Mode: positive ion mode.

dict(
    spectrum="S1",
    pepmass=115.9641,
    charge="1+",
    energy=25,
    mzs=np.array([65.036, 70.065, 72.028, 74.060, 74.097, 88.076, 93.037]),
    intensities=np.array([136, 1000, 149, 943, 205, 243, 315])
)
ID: No annotation. RT 19.2 min.

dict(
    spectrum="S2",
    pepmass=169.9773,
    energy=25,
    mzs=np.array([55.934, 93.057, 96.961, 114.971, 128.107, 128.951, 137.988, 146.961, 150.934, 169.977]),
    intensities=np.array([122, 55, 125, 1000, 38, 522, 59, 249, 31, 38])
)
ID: Likely inorganic or metal-containing ion. Confidence 0.80. RT 19.1 min.

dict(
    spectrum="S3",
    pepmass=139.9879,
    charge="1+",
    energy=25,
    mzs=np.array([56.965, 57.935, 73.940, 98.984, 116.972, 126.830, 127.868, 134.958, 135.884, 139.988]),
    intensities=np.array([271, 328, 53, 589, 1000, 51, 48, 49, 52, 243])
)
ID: Likely inorganic or metal-containing ion. Confidence 0.80. RT 19.3 min.

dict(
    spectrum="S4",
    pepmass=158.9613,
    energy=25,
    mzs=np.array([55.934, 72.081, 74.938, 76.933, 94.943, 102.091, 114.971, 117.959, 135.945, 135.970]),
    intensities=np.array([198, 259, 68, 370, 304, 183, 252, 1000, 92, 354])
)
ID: Likely inorganic or metal-containing ion. Confidence 0.80. RT 18.7 min.

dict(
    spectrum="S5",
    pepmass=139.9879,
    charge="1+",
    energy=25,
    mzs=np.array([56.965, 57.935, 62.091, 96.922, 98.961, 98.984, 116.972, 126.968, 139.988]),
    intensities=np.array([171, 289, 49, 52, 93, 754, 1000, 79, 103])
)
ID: Likely inorganic or metal-containing ion. Confidence 0.80. RT 18.7 min.

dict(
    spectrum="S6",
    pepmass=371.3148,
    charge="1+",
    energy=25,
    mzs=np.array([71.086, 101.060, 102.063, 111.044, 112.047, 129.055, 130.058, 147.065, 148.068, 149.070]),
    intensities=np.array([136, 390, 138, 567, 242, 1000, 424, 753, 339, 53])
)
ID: Tentatively Di(2-ethylhexyl) adipate, CCCCC(CC)COC(=O)CCCCC(=O)OCC(CC)CCCC (C22H42O4, [M+H]+). Confidence 0.69. RT 19.3 min.
Ranked candidates for C22H42O4 [M+H]+: 0.69 Di(2-ethylhexyl) adipate, CCCCC(CC)COC(=O)CCCCC(=O)OCC(CC)CCCC; 0.31 other
Peaks: 71.086 = C5H11+; 101.060 = C5H9O2+; 111.044 = C6H7O2+; 129.055 = C6H9O3+; 147.065 = C6H11O4+

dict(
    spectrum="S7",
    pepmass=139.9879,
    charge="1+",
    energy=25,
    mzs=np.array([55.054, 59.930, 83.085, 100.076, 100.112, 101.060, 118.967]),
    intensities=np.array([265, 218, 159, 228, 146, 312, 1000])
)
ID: No confident match or formula. RT 19.3 min.

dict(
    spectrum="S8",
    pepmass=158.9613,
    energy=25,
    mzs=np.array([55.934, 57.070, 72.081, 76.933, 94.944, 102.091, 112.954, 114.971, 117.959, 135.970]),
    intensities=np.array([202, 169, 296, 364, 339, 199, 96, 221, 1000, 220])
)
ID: Likely inorganic or metal-containing ion. Confidence 0.80. RT 20.1 min.

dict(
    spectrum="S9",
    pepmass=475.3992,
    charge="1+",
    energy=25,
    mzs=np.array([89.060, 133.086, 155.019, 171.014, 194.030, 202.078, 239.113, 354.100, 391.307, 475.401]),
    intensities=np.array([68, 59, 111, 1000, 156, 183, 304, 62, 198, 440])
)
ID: Low-mass fragments fit 133.086 C6H13O3+, 89.060 C4H9O2+. RT 19.3 min.

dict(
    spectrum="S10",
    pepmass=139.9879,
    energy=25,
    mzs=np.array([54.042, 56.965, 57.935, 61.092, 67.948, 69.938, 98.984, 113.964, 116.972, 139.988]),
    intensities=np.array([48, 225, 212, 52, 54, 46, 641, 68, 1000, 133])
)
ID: Likely inorganic or metal-containing ion. Confidence 0.80. RT 19.0 min.

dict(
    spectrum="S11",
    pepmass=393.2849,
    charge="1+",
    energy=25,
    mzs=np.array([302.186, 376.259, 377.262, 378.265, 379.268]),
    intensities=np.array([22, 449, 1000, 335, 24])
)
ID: The ion is C21H37N4O3+. Another ion of the same compound would help confirm this. Much of the strong signal is not assigned to this ion. RT 19.9 min.

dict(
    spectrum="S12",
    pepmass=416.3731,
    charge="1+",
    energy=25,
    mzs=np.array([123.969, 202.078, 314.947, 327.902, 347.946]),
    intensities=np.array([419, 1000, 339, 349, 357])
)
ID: Best ion formula, uncertain: C24H50NO4+. Much of the strong signal is not assigned to this ion. RT 20.0 min.

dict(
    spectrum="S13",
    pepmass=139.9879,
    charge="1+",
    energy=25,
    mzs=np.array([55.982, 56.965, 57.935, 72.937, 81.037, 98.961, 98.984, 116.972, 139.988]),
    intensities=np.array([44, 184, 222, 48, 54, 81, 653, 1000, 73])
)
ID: Likely inorganic or metal-containing ion. Confidence 0.80. RT 19.5 min.

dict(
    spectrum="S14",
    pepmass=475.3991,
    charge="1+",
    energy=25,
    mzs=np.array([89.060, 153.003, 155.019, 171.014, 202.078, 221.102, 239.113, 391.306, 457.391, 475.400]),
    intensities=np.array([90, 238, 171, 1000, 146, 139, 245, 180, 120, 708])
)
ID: Low-mass fragments fit 89.060 C4H9O2+. RT 19.5 min.

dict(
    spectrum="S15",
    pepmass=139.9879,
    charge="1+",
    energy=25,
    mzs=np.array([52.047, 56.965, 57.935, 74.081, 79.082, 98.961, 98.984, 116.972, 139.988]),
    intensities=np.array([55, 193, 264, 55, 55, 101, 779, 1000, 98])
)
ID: Likely inorganic or metal-containing ion. Confidence 0.80. RT 20.0 min.

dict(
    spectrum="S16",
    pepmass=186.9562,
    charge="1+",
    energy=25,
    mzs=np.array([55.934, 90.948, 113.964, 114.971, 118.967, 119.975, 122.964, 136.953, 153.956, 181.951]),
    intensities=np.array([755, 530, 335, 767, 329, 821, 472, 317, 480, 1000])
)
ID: Likely inorganic or metal-containing ion. Confidence 0.65. RT 19.3 min.

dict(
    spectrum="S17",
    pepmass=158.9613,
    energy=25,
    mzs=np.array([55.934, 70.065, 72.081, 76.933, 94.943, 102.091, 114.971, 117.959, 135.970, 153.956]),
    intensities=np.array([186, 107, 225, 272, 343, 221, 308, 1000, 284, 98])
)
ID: Likely inorganic or metal-containing ion. Confidence 0.80. RT 19.4 min.

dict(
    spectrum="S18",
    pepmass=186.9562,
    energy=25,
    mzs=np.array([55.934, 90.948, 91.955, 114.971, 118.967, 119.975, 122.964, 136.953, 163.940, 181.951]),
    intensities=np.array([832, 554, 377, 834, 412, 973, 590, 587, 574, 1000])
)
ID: Likely inorganic or metal-containing ion. Confidence 0.80. RT 19.4 min.

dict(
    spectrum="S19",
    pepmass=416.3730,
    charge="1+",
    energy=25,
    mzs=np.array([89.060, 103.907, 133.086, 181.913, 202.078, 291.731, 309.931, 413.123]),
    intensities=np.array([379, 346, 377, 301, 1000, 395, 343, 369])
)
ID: Best ion formula, uncertain: C24H50NO4+. RT 18.5 min.

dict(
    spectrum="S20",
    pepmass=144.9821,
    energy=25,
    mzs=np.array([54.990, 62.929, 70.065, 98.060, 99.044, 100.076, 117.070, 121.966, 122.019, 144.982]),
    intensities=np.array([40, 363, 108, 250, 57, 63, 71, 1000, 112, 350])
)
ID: No annotation. RT 18.7 min.

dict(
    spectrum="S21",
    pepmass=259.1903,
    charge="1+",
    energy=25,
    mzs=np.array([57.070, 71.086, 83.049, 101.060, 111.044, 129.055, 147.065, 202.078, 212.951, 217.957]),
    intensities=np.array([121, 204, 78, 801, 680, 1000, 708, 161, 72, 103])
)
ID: [M+H]+ of C14H26O4; probably Mono(2-ethylhexyl) adipate, CCCCC(CC)COC(=O)CCCCC(=O)O or a near isomer. Likely class: Fatty Acyls. Confidence 0.82. RT 20.1 min.
Ranked candidates for C14H26O4 [M+H]+: 0.20 Mono(2-ethylhexyl) adipate, CCCCC(CC)COC(=O)CCCCC(=O)O; 0.04 Diisobutyl adipate, CC(C)COC(=O)CCCCC(=O)OCC(C)C; 0.76 other
Peaks: 57.070 = C4H9+; 71.086 = C5H11+; 83.049 = C5H7O+; 101.060 = C5H9O2+; 111.044 = C6H7O2+; 129.055 = C6H9O3+; 147.065 = C6H11O4+

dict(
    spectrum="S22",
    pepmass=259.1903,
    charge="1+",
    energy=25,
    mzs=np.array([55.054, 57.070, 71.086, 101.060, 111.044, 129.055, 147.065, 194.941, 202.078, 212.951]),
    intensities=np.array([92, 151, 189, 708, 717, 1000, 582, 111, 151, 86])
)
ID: [M+H]+ of C14H26O4; probably Mono(2-ethylhexyl) adipate, CCCCC(CC)COC(=O)CCCCC(=O)O or a near isomer. Confidence 0.82. RT 18.4 min.
Ranked candidates for C14H26O4 [M+H]+: 0.20 Mono(2-ethylhexyl) adipate, CCCCC(CC)COC(=O)CCCCC(=O)O; 0.04 Diisobutyl adipate, CC(C)COC(=O)CCCCC(=O)OCC(C)C; 0.76 other
Peaks: 55.054 = C4H7+; 57.070 = C4H9+; 71.086 = C5H11+; 101.060 = C5H9O2+; 111.044 = C6H7O2+; 129.055 = C6H9O3+; 147.065 = C6H11O4+

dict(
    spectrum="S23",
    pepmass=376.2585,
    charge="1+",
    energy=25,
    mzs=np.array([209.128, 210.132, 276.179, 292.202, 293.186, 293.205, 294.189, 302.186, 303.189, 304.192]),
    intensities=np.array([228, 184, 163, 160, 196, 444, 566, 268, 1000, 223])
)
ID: Best ion formula, uncertain: C21H34N3O3+. Another ion of the same compound would help confirm this. Much of the strong signal is not assigned to this ion. RT 19.8 min.

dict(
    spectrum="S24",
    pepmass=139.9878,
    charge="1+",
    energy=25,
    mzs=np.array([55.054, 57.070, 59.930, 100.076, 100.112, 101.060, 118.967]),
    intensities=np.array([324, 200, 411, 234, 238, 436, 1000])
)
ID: Likely inorganic or metal-containing ion. This scan alone may not settle the call. Confidence 0.78. RT 18.5 min.

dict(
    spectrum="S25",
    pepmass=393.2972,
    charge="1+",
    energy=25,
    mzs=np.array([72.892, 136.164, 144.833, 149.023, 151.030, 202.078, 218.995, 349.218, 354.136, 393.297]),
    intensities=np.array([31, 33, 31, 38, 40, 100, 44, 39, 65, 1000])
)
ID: The ion is C22H42NaO4+. This scan alone may not settle the call. RT 18.9 min.

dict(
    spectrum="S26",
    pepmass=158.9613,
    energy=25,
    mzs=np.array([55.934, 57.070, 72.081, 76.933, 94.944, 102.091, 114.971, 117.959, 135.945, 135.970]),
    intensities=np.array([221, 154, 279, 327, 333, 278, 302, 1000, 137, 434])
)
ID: Likely inorganic or metal-containing ion. Confidence 0.80. RT 19.1 min.

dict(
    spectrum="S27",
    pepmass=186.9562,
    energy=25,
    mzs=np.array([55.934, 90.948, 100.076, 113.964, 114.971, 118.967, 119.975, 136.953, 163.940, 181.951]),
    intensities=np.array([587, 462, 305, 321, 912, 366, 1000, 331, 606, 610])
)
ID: Likely inorganic or metal-containing ion. Confidence 0.80. RT 19.0 min.

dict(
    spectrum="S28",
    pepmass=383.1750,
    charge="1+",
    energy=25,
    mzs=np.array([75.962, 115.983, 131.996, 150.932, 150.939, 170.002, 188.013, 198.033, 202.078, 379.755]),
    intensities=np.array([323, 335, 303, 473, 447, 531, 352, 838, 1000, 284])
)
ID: Tentatively Talnetant, CCC(NC(=O)c1c(O)c(-c2ccccc2)nc2ccccc12)c1ccccc1 (C25H22N2O2, [M+H]+). RT 18.9 min.

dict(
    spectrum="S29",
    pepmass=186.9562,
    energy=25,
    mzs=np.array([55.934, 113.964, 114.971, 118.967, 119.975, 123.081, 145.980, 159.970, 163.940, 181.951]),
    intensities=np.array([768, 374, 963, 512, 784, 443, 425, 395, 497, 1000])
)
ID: Likely inorganic or metal-containing ion. Confidence 0.80. RT 20.0 min.

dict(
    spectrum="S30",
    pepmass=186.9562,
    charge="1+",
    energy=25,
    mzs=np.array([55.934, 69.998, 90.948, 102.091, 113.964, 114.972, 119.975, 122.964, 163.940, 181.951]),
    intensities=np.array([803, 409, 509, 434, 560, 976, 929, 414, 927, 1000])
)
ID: Likely inorganic or metal-containing ion. Confidence 0.80. RT 18.7 min.

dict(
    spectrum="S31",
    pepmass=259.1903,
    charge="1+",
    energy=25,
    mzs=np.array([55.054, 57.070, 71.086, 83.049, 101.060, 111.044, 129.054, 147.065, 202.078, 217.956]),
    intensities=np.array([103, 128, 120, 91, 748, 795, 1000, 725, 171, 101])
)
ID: [M+H]+ of C14H26O4; probably Mono(2-ethylhexyl) adipate, CCCCC(CC)COC(=O)CCCCC(=O)O or a near isomer. Likely class: Fatty Acyls. Confidence 0.82. RT 19.0 min.
Ranked candidates for C14H26O4 [M+H]+: 0.20 Mono(2-ethylhexyl) adipate, CCCCC(CC)COC(=O)CCCCC(=O)O; 0.04 Diisobutyl adipate, CC(C)COC(=O)CCCCC(=O)OCC(C)C; 0.76 other
Peaks: 55.054 = C4H7+; 57.070 = C4H9+; 71.086 = C5H11+; 83.049 = C5H7O+; 101.060 = C5H9O2+; 111.044 = C6H7O2+; 129.054 = C6H9O3+; 147.065 = C6H11O4+

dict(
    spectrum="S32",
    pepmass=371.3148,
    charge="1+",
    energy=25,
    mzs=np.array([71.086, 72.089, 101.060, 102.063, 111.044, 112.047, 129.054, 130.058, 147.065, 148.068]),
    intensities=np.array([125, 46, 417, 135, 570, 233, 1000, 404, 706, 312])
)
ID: Tentatively Di(2-ethylhexyl) adipate, CCCCC(CC)COC(=O)CCCCC(=O)OCC(CC)CCCC (C22H42O4, [M+H]+). Confidence 0.69. RT 19.6 min.
Ranked candidates for C22H42O4 [M+H]+: 0.69 Di(2-ethylhexyl) adipate, CCCCC(CC)COC(=O)CCCCC(=O)OCC(CC)CCCC; 0.31 other
Peaks: 71.086 = C5H11+; 101.060 = C5H9O2+; 111.044 = C6H7O2+; 129.054 = C6H9O3+; 147.065 = C6H11O4+

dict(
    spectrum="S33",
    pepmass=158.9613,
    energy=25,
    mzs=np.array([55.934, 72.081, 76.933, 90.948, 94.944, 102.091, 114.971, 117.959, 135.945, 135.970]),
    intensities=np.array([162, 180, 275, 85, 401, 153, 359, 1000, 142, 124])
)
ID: Likely inorganic or metal-containing ion. Confidence 0.80. RT 19.3 min.

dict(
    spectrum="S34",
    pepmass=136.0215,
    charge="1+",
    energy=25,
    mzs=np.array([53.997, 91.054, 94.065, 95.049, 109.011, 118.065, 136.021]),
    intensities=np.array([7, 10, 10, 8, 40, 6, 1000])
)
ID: The ion is C7H6NS+. RT 20.1 min.

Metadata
Species: Homo sapiens
Acquired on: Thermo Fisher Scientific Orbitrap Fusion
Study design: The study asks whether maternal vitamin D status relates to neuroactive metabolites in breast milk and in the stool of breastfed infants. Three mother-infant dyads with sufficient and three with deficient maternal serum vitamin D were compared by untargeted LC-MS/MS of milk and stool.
Material: breast milk
Extract: methanol
Clinical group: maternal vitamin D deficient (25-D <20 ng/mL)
Sample: chromatography: Reversed phase; Phenomenex Luna C18 (100 mm x 1 mm, 3-micron, 100 angstrom Pore); sample source: Maternal Breast Milk MS Ionization
Title: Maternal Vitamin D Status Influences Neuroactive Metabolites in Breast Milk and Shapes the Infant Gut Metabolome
